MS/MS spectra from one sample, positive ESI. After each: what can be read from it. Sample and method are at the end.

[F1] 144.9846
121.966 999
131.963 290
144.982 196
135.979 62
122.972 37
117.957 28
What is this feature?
Likely inorganic or metal-containing ion. A better scan would help confirm this. Estimated probability 0.50. tR 9.7 min.

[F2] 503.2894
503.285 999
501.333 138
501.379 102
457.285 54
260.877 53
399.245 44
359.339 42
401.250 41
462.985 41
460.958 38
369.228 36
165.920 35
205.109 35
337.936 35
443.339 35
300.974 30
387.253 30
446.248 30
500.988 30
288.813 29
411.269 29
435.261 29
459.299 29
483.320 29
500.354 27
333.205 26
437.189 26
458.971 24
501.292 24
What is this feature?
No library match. No formula scored well. Neutral losses: CO2 to 459.299, CH2O2 to 457.285. tR 10.1 min.

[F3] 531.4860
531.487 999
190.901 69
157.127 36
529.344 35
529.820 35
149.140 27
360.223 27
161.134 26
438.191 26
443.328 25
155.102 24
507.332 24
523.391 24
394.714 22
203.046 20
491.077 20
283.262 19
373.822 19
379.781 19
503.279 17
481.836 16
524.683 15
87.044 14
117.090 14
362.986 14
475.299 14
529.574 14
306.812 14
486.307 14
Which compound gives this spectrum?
Ion formula C32H64N2NaO2+; adduct and structure open. Another ion of the same compound would help confirm this. tR 9.7 min.

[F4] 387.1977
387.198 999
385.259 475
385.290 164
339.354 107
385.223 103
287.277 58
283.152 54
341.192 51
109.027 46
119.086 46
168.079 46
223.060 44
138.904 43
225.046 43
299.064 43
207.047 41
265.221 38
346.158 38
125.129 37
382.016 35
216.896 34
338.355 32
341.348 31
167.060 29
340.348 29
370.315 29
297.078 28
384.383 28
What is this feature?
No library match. No formula scored well. Neutral losses: CH2O2 to 341.192. Low-mass fragments fit 119.086 C9H11+. tR 9.4 min.

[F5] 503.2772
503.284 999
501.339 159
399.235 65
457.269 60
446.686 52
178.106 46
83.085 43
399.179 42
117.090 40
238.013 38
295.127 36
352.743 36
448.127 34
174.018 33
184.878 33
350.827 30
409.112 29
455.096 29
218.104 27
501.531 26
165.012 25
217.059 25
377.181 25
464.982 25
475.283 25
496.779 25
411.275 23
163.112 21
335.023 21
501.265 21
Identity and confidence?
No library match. No formula scored well. Neutral losses: CO to 475.283, CH2O2 to 457.269. Low-mass fragments fit 163.112 C11H15O+, 83.085 C6H11+. tR 9.6 min.

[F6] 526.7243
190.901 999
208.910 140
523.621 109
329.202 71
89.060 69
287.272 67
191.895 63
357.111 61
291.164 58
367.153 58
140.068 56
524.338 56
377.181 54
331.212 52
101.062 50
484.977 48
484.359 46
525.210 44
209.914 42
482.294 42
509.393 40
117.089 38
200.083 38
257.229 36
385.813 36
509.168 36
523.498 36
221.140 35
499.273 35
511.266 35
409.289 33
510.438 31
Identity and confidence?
Likely inorganic or metal-containing ion. A better scan would help confirm this. Estimated probability 0.67. tR 9.6 min.

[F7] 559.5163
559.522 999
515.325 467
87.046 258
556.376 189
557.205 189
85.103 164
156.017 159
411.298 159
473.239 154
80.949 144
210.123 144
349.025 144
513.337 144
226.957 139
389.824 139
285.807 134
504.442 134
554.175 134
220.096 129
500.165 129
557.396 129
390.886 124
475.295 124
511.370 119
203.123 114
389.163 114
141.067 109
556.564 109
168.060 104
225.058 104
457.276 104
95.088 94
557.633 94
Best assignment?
Ion formula C34H68N2NaO2+; adduct and structure open. Another ion of the same compound would help confirm this. tR 9.8 min.

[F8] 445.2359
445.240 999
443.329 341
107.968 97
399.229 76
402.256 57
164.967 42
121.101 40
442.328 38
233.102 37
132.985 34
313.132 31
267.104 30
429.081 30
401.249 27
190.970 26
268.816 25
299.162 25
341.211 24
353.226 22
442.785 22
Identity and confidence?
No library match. No formula scored well. Neutral losses: CH2O2 to 399.229. Low-mass fragments fit 121.101 C9H13+. tR 9.8 min.

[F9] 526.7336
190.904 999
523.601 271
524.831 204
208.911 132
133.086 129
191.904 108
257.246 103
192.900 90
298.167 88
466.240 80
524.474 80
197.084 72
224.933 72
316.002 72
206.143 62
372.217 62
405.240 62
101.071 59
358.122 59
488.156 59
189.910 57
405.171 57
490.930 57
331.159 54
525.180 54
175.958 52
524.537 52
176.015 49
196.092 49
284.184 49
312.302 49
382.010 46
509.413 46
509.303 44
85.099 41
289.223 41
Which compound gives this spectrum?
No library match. No formula scored well. Low-mass fragments fit 133.086 C6H13O3+, 101.071 C4H9N2O+. tR 9.4 min.

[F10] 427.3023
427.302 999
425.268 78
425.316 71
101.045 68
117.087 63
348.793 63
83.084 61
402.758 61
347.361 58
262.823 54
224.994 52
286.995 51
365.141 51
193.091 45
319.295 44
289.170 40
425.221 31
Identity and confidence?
Tentative composition C22H44NaO6+. A better scan would help confirm this. tR 9.4 min.

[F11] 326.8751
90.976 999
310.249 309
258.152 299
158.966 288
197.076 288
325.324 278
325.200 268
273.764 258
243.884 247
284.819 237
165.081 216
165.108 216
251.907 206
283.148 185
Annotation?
Reads as salt cluster ion (C2H4O4Cl2F3Na3K+). A better scan would help confirm this. Estimated probability 0.91. tR 10.0 min.

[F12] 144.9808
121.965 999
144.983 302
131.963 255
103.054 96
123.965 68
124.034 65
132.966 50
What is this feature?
Likely inorganic or metal-containing ion. Estimated probability 0.80. tR 9.6 min.

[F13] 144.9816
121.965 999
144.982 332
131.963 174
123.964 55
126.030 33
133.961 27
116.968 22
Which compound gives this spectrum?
Likely inorganic or metal-containing ion. Estimated probability 0.80. tR 10.3 min.

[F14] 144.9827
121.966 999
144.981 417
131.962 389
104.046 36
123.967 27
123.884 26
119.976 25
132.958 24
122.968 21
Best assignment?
Likely inorganic or metal-containing ion. Estimated probability 0.80. tR 9.9 min.

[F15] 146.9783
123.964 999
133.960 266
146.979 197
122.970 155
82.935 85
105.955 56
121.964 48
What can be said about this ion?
Likely inorganic or metal-containing ion. Estimated probability 0.80. tR 10.1 min.

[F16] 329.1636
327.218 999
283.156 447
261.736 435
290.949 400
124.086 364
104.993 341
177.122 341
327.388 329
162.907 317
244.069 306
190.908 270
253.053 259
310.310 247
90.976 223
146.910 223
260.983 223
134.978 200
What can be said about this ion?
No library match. No formula scored well. Neutral losses: CH2O2 to 283.156. Low-mass fragments fit 124.086 C6H10N3+. tR 10.1 min.

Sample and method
Mass spectrometer: maXis
Study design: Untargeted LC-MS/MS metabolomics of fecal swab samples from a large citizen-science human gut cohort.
Run type: blank
Dataset: AmericanGut3K dataset
